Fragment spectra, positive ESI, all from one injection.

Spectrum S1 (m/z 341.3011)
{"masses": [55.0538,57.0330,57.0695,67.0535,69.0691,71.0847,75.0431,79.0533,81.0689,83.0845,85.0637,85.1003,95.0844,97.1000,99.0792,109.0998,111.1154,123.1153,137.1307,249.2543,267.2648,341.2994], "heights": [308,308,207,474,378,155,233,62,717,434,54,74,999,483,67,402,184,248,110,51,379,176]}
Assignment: Fragments with one fitting formula: 67.0535 C5H7+, 57.0695 C4H9+, 57.0330 C3H5O+, 55.0538 C4H7+. Elutes at 483 s.

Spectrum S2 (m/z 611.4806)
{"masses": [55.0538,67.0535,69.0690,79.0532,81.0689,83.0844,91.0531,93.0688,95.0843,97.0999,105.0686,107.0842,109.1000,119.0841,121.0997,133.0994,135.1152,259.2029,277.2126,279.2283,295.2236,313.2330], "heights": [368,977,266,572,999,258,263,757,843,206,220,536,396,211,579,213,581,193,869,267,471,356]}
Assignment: Fragments with one fitting formula: 55.0538 C4H7+. Elutes at 487 s.

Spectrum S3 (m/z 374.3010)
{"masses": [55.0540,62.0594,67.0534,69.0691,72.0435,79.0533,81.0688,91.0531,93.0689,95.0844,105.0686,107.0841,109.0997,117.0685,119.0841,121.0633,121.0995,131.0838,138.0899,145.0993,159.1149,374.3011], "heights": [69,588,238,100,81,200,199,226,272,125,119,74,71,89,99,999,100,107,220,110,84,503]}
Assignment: Fragments with one fitting formula: 62.0594 C2H8NO+, 55.0540 C4H7+. Elutes at 489 s.

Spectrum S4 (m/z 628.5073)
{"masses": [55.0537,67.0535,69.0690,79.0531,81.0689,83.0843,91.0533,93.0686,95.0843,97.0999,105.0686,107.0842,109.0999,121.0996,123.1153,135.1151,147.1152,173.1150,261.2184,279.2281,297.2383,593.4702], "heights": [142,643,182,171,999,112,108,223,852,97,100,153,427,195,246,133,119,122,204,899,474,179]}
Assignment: Neutral losses: H2O + NH3 to 593.4702. Fragments with one fitting formula: 55.0537 C4H7+. Elutes at 479 s.

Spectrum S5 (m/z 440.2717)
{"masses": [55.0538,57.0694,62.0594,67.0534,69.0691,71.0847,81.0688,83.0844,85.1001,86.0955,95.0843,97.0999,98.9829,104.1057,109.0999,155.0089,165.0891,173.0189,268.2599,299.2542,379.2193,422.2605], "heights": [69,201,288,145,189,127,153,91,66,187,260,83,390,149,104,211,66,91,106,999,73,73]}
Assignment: Fragments with one fitting formula: 62.0594 C2H8NO+, 57.0694 C4H9+, 55.0538 C4H7+. Elutes at 478 s.

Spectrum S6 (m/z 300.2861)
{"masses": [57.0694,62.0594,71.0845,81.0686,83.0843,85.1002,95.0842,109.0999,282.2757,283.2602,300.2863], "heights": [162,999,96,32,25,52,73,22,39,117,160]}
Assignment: Neutral losses: NH3 to 283.2602. Fragments with one fitting formula: 62.0594 C2H8NO+, 57.0694 C4H9+. Elutes at 489 s.

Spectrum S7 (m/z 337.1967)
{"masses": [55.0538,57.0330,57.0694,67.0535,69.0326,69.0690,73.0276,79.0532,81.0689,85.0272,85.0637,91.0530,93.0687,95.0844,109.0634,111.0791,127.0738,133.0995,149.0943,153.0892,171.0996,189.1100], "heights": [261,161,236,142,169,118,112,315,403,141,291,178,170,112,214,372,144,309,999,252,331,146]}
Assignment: Fragments with one fitting formula: 67.0535 C5H7+, 57.0694 C4H9+, 57.0330 C3H5O+, 55.0538 C4H7+. Elutes at 485 s.

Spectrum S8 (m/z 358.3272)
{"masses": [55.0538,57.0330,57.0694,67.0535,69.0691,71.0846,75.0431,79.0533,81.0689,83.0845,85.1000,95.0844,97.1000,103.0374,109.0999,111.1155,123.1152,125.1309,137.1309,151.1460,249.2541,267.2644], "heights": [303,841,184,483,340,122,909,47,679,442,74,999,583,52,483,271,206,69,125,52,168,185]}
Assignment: Neutral losses: C3H9NO2 to 267.2644. Fragments with one fitting formula: 67.0535 C5H7+, 57.0694 C4H9+, 57.0330 C3H5O+, 55.0538 C4H7+. Elutes at 483 s.

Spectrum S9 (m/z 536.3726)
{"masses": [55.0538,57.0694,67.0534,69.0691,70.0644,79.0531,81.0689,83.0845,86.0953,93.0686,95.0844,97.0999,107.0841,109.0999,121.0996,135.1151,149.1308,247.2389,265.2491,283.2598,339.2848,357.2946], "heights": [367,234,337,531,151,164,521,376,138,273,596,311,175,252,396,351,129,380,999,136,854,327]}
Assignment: Tentative composition C27H55NO7P+. This spectrum alone may not be enough to confirm it. Elutes at 483 s.

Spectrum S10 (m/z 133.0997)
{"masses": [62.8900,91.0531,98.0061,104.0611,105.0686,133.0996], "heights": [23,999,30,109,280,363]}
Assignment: Neutral losses: C2H4 to 105.0686, C3H6 to 91.0531. Elutes at 489 s.

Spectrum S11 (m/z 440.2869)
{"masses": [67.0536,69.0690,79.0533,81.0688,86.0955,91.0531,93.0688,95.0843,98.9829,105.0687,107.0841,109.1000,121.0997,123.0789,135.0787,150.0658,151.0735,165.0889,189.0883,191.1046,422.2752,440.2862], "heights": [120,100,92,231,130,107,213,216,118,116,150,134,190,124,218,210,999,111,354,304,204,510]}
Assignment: Neutral losses: H2O to 422.2752. Fragments with one fitting formula: 67.0536 C5H7+. Elutes at 487 s.

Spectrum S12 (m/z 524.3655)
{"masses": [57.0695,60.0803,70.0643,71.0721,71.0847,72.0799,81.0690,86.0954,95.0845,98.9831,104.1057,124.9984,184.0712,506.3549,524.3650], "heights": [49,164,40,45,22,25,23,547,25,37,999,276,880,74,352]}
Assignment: Tentative composition C26H53NO7P+. What was isolated is the M+2 isotope of that ion. Elutes at 481 s.

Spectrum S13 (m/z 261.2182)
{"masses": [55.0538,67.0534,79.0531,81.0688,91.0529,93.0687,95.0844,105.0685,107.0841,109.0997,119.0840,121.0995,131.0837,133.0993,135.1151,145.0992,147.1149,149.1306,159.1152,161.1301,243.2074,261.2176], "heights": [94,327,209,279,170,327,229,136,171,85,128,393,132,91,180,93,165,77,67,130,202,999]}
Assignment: Tentative composition C13H29N2O3+. This spectrum alone may not be enough to confirm it. Elutes at 478 s.

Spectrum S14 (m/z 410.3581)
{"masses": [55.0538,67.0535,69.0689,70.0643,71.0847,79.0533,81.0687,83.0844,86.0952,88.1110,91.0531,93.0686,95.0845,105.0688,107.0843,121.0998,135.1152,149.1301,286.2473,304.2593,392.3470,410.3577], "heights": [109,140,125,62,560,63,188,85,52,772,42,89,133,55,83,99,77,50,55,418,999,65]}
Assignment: Neutral losses: H2O to 392.3470. Fragments with one fitting formula: 55.0538 C4H7+. Elutes at 484 s.

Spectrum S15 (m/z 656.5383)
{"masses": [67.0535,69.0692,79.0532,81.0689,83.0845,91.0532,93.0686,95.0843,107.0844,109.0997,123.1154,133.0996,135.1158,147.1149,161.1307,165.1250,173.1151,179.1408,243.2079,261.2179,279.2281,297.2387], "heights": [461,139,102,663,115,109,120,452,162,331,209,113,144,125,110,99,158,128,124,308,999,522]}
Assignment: Fragments with one fitting formula: 69.0692 C5H9+. Elutes at 480 s.

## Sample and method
Sample origin: Mus musculus
Acquired on: Q Exactive
Strain: C57BL/6J
Method: Q Exactive
Material: feces
Data set: Hyperglycemic Gut Antibiotic Resilience
